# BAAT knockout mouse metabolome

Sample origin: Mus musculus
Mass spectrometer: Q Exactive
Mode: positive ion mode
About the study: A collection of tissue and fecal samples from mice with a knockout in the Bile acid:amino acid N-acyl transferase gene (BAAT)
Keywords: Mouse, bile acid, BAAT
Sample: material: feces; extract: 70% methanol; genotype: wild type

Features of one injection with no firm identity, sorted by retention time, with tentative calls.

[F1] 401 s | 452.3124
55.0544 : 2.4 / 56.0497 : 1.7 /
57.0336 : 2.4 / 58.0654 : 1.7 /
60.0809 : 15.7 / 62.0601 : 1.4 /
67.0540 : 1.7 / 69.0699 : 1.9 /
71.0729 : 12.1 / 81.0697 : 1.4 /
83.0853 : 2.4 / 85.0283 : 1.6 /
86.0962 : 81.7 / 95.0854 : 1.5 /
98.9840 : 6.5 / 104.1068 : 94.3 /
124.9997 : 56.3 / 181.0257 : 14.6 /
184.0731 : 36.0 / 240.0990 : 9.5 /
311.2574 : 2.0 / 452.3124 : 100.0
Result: C22H47NO6P+; most likely C22H46NO6P as [M+H]+. No structure assigned. Likely class: Glycerophospholipids.
Fragment ions: 60.0809 C3H10N+; 86.0962 C5H12N+; 98.9840 H4O4P+; 104.1068 C5H14NO+; 124.9997 C2H6O4P+; 181.0257 C5H10O5P+; 184.0731 C5H15NO4P+; 240.0990 C8H19NO5P+; 452.3124 C22H47NO6P+ (precursor)

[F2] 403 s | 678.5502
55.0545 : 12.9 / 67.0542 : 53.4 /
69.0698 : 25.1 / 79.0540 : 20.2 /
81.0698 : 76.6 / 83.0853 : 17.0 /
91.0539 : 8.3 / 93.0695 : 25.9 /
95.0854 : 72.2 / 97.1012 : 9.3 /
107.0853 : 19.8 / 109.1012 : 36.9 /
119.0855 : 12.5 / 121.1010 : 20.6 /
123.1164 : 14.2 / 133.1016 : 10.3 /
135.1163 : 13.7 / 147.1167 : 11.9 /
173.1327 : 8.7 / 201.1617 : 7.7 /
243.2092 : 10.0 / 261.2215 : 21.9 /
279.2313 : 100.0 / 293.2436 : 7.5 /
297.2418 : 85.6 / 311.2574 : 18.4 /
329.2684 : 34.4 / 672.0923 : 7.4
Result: C37H76NO9+; most likely C37H72O9 as [M+NH4]+. No structure assigned. Likely class: Fatty Acyls.
Fragment ions: 55.0545 C4H7+; 67.0542 C5H7+; 69.0698 C5H9+; 79.0540 C6H7+; 81.0698 C6H9+; 83.0853 C6H11+; 91.0539 C7H7+; 93.0695 C7H9+; 95.0854 C7H11+; 97.1012 C7H13+; 107.0853 C8H11+; 109.1012 C8H13+; 119.0855 C9H11+; 121.1010 C9H13+; 123.1164 C9H15+; 133.1016 C10H13+; 135.1163 C10H15+; 147.1167 C11H15+; 173.1327 C13H17+; 261.2215 C18H29O+; 279.2313 C18H31O2+; 297.2418 C18H33O3+; 311.2574 C19H35O3+; 329.2684 C19H37O4+

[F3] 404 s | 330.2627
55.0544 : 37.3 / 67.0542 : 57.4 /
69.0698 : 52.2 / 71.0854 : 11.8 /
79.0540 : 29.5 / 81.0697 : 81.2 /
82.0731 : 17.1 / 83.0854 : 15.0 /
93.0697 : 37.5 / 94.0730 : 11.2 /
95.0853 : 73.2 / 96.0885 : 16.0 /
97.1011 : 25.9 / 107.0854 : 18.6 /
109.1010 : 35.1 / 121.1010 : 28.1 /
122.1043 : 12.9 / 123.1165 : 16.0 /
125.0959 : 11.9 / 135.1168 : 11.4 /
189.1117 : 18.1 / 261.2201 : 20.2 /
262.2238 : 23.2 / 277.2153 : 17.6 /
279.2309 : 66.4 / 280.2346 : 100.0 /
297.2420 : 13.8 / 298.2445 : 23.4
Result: C18H36NO4+; most likely C18H32O4 as [M+NH4]+. No structure assigned.
Fragment ions: 55.0544 C4H7+; 67.0542 C5H7+; 69.0698 C5H9+; 71.0854 C5H11+; 79.0540 C6H7+; 81.0697 C6H9+; 83.0854 C6H11+; 93.0697 C7H9+; 95.0853 C7H11+; 97.1011 C7H13+; 107.0854 C8H11+; 109.1010 C8H13+; 121.1010 C9H13+; 123.1165 C9H15+; 125.0959 C8H13O+; 135.1168 C10H15+ (C8H21NO4 lost); 189.1117 C9H17O4+ (C9H19N lost); 277.2153 C18H29O2+ (2 H2O + NH3 lost)

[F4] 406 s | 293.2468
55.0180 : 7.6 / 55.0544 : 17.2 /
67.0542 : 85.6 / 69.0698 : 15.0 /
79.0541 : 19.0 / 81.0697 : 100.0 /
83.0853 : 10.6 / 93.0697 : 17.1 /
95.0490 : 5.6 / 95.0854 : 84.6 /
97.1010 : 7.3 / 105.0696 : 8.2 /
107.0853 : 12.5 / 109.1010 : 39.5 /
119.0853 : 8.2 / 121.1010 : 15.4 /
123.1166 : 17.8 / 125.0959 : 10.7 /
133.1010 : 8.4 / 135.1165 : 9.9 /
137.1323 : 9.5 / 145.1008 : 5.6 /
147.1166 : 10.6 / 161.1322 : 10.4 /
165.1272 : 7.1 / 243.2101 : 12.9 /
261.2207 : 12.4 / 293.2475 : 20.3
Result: A weak lead: FA 18:3 methyl ester, C19H32O2, [M+H]+.
Fragment ions: 55.0180 C3H3O+; 55.0544 C4H7+; 67.0542 C5H7+; 69.0698 C5H9+; 79.0541 C6H7+; 81.0697 C6H9+; 83.0853 C6H11+; 93.0697 C7H9+; 95.0490 C6H7O+ (C13H26O lost); 95.0854 C7H11+ (C12H22O2 lost); 97.1010 C7H13+ (C12H20O2 lost); 105.0696 C8H9+ (C11H24O2 lost); 107.0853 C8H11+ (C11H22O2 lost); 109.1010 C8H13+ (C11H20O2 lost); 119.0853 C9H11+ (C10H22O2 lost); 121.1010 C9H13+ (C10H20O2 lost); 123.1166 C9H15+ (C10H18O2 lost); 125.0959 C8H13O+ (C11H20O lost); 133.1010 C10H13+ (C9H20O2 lost); 135.1165 C10H15+ (C9H18O2 lost); 137.1323 C10H17+ (C9H16O2 lost); 145.1008 C11H13+ (C8H20O2 lost); 147.1166 C11H15+ (C8H18O2 lost); 161.1322 C12H17+ (C7H16O2 lost); 165.1272 C11H17O+ (C8H16O lost); 243.2101 C18H27+ (CH6O2 lost); 261.2207 C18H29O+ (CH4O lost); 293.2475 C19H33O2+ (precursor)

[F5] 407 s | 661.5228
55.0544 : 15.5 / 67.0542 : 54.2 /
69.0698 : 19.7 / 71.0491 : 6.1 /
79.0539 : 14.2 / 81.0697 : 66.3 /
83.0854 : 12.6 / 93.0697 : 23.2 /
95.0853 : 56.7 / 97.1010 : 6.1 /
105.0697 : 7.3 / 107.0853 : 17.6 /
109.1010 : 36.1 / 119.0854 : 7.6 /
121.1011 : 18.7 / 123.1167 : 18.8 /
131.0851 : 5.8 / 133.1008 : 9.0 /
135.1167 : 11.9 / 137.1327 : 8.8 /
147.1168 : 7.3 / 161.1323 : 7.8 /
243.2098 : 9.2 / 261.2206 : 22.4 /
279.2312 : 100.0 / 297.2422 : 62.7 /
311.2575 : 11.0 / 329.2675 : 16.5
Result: Best ion formula, uncertain: C37H73O9+. Another ion of the same compound would help confirm this.
Fragment ions: 55.0544 C4H7+; 67.0542 C5H7+; 69.0698 C5H9+; 71.0491 C4H7O+; 79.0539 C6H7+; 81.0697 C6H9+; 83.0854 C6H11+; 93.0697 C7H9+; 95.0853 C7H11+; 97.1010 C7H13+; 105.0697 C8H9+; 107.0853 C8H11+; 109.1010 C8H13+; 119.0854 C9H11+; 121.1011 C9H13+; 123.1167 C9H15+; 131.0851 C10H11+; 133.1008 C10H13+; 135.1167 C10H15+; 137.1327 C10H17+; 147.1168 C11H15+; 161.1323 C12H17+; 243.2098 C18H27+; 261.2206 C18H29O+; 279.2312 C18H31O2+; 297.2422 C18H33O3+; 311.2575 C19H35O3+; 329.2675 C19H37O4+

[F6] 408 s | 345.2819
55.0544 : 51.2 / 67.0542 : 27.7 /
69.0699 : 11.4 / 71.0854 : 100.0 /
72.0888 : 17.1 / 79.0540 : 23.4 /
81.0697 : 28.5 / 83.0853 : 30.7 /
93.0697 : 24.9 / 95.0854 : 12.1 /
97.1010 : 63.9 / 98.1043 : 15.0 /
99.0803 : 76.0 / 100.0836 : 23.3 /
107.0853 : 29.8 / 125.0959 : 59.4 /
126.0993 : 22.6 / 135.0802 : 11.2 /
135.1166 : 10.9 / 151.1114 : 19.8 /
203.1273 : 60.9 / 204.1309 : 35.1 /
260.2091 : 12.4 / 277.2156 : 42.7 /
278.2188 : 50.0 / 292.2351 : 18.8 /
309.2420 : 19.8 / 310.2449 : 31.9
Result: C19H38NO4+; most likely C19H34O4 as [M+NH4]+. No structure assigned. Likely class: Fatty Acyls. What was isolated is the M+1 isotope of that ion.

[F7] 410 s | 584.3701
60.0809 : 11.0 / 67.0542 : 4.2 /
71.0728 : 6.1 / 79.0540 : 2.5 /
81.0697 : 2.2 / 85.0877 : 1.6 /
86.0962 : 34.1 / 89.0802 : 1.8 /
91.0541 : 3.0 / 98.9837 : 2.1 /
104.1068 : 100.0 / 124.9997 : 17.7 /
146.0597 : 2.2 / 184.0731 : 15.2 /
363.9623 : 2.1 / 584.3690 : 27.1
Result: Best ion formula, uncertain: C31H55NO7P+. Likely class: Glycerophospholipids.
Fragment ions: 60.0809 C3H10N+; 67.0542 C5H7+; 86.0962 C5H12N+; 104.1068 C5H14NO+; 124.9997 C2H6O4P+; 184.0731 C5H15NO4P+; 584.3690 C31H55NO7P+ (precursor)

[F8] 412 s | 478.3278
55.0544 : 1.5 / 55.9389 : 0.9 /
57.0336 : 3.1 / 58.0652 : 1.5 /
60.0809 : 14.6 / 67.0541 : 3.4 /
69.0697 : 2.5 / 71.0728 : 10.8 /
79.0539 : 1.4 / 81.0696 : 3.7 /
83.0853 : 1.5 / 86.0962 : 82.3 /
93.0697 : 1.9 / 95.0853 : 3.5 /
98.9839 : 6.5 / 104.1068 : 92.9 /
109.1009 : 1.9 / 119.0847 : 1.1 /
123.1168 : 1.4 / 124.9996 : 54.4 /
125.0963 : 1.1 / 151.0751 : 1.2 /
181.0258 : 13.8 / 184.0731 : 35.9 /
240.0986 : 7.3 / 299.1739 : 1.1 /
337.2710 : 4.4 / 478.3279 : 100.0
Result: A weak lead: LPC O-16:2, C24H48NO6P, [M+H]+.
Fragment ions: 60.0809 C3H10N+; 86.0962 C5H12N+; 98.9839 H4O4P+; 104.1068 C5H14NO+; 124.9996 C2H6O4P+; 181.0258 C5H10O5P+; 184.0731 C5H15NO4P+; 240.0986 C8H19NO5P+; 478.3279 C24H49NO6P+ (precursor)
